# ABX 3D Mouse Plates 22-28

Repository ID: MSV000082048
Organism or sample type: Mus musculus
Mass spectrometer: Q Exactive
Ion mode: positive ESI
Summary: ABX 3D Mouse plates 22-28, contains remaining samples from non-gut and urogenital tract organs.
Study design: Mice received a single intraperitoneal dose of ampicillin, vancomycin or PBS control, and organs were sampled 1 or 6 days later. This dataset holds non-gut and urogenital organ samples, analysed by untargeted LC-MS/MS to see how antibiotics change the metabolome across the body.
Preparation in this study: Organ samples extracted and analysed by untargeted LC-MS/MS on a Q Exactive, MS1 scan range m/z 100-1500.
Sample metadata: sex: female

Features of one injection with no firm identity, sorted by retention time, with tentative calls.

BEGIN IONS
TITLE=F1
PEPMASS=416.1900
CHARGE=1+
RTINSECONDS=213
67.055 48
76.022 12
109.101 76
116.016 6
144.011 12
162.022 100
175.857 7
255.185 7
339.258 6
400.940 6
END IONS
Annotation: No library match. Candidate ion formulas, none certain: C23H30NO4S+, score 0.24. Small ions: 109.101 C8H13+, 67.055 C5H7+.

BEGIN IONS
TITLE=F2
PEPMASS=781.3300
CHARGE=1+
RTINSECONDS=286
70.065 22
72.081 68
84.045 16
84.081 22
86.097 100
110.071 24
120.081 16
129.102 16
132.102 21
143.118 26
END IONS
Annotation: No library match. No formula scored well. Small ions: 132.102 C6H14NO2+, 129.102 C6H13N2O+, 120.081 C8H10N+, 110.071 C5H8N3+, 86.097 C5H12N+, 84.081 C5H10N+, 84.045 C4H6NO+, 72.081 C4H10N+, 70.065 C4H8N+. Often a marker: 120.081 (phenylalanine immonium), 110.071 (histidine immonium), 84.081 (lysine or pipecolate immonium); isomers are possible.

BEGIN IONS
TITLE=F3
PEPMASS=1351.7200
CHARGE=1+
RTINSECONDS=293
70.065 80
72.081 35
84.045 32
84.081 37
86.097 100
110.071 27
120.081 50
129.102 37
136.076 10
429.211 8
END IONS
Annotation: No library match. No formula scored well. Small ions: 120.081 C8H10N+, 86.097 C5H12N+, 84.081 C5H10N+, 84.045 C4H6NO+, 72.081 C4H10N+, 70.065 C4H8N+. Often a marker: 120.081 (phenylalanine immonium), 86.097 (leucine or isoleucine immonium), 84.081 (lysine or pipecolate immonium); isomers are possible.
